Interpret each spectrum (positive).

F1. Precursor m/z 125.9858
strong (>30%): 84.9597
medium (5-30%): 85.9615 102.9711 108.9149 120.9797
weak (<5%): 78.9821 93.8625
Reads as calcium adduct ion (CaC3H4NO2+). (p = 0.65). Observed at 244 s.

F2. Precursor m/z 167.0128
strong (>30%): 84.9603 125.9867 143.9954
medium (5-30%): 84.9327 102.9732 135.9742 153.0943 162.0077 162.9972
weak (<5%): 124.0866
Reads as inorganic or metal-containing ion. (p = 0.80). Observed at 245 s.

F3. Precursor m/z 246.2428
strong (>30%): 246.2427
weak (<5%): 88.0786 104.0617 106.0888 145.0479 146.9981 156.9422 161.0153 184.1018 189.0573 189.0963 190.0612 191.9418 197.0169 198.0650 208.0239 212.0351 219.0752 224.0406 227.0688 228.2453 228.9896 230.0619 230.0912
Tentative composition C14H32NO2+. This scan alone may not settle the call. Observed at 253 s.

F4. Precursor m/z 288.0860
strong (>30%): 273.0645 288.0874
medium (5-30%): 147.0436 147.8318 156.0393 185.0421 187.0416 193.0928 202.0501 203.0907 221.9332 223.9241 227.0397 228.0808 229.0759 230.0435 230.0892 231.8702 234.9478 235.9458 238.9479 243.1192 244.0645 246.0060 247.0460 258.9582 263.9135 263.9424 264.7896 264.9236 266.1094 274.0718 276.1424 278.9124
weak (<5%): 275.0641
Tentative composition C15H14NO5+. This scan alone may not settle the call. (p = 0.81). Observed at 253 s.
Peak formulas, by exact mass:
  147.0436 C9H7O2+
  202.0501 C11H8NO3+
  230.0435 C12H8NO4+
  274.0718 C14H12NO5+
  288.0874 C15H14NO5+ precursor

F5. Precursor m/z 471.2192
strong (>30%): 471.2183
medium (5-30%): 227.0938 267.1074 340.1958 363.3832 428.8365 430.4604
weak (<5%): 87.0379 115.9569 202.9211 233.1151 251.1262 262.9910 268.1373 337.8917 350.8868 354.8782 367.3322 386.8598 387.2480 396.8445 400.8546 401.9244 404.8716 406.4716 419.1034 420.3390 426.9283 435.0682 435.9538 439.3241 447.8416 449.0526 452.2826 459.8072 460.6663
The ion is C21H36NaO10+. This scan alone may not settle the call. Observed at 254 s.

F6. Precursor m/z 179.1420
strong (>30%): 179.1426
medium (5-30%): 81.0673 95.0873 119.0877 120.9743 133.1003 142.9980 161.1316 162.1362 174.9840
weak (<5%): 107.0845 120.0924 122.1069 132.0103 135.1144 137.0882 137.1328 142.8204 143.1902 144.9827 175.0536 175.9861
The ion is C12H19O+. This scan alone may not settle the call. Observed at 261 s.

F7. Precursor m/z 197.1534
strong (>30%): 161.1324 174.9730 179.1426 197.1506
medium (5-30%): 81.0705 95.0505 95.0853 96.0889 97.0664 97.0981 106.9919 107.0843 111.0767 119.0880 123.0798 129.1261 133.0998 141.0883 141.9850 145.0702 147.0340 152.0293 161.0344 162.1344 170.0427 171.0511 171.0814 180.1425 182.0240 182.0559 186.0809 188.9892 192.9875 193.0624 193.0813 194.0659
Likely formula C12H20O2 ([M+H]+, ion C12H21O2+). (p = 0.89). Observed at 262 s.
Ranked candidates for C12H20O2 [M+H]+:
  6-Dodecen-4-olide, CCCCCC=CCC1CCC(=O)O1 (0.31)
  CC1OC2CCCCC(=O)C2(C)C1C (0.17)
  4,5,6,7,7a,8,9,10,11,11a-decahydro-3H-benzo[b]oxonin-2-one, O=C1CCCCCC2CCCCC2O1 (0.08)
  none of these (0.44)
Peak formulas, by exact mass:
  81.0705 C6H9+
  95.0853 C7H11+
  107.0843 C8H11+
  123.0798 C8H11O+
  129.1261 C8H17O+
  133.0998 C10H13+
  161.1324 C12H17+
  179.1426 C12H19O+

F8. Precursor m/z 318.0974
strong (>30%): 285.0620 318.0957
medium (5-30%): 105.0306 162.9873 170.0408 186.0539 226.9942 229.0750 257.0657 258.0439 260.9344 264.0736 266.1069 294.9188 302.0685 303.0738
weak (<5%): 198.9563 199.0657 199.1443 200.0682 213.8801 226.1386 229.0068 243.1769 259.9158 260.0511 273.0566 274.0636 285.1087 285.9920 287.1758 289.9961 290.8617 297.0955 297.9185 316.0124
Tentative composition C16H16NO6+. Observed at 263 s.

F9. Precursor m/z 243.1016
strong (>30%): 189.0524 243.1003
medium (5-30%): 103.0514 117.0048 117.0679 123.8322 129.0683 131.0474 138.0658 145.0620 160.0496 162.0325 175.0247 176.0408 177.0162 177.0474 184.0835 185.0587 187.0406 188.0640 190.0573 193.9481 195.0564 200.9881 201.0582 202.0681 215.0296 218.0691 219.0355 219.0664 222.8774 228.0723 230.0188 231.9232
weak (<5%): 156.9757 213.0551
The ion is C15H15O3+. This scan alone may not settle the call. Some main peaks are unassigned, so the spectrum may be mixed. Observed at 264 s.

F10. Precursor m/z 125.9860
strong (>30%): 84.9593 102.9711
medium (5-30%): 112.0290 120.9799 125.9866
Reads as calcium adduct ion (CaC3H4NO2+). (p = 0.89). Observed at 265 s.

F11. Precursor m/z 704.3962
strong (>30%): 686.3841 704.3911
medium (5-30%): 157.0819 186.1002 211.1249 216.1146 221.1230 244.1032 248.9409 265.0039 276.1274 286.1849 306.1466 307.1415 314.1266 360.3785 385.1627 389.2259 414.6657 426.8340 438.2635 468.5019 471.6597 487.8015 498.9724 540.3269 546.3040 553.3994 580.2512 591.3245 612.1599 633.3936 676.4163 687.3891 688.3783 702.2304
Likely formula C34H53N7O9 ([M+H]+, ion C34H54N7O9+). This scan alone may not settle the call. (p = 0.81). Observed at 269 s.
Peak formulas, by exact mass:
  221.1230 C7H17N4O4+
  265.0039 C5H5N4O9+
  360.3785 C18H46N7+
  633.3936 C32H53N6O7+
  686.3841 C34H52N7O8+
  704.3911 C34H54N7O9+ precursor

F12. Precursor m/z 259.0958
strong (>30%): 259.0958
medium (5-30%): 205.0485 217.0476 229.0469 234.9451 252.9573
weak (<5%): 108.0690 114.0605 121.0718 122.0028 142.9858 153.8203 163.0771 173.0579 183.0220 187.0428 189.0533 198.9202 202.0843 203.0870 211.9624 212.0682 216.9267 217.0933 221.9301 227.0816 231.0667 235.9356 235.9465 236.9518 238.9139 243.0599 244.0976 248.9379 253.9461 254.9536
The ion is C15H15O4+. Observed at 275 s.

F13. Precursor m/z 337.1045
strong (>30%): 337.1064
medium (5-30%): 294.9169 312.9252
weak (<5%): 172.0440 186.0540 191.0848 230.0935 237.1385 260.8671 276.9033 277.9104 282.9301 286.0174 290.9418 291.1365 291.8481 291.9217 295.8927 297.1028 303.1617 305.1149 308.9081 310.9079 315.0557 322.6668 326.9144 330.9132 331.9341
The ion is C18H18NaO5+. Another ion of the same compound would help confirm this. Observed at 275 s.

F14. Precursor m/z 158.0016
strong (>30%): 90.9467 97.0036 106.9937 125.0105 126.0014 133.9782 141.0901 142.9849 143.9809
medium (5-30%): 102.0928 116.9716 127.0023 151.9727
Reads as inorganic or metal-containing ion. This scan alone may not settle the call. (p = 0.68). Observed at 275 s.

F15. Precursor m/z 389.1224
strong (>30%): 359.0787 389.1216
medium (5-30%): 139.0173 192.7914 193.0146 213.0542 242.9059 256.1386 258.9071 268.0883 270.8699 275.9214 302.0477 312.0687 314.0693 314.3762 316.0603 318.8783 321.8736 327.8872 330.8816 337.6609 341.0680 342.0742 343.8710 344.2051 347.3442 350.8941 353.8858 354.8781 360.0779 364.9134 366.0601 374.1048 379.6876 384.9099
The ion is C20H21O8+. This scan alone may not settle the call. Observed at 276 s.

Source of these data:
Species: Citrus sinensis
Instrument: maXis 4G
Preparation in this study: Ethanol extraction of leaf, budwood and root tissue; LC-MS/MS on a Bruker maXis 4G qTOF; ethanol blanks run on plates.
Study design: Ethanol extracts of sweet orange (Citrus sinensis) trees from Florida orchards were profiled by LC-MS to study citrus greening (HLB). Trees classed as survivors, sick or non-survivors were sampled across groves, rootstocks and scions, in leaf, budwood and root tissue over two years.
This injection: genotype: rootstock Sour Orange; disease rating: 1.5; health: Survivor; strain: Parson Brown scion; material: Leaf; setting: orchard grove; extract: ethanol
Dataset: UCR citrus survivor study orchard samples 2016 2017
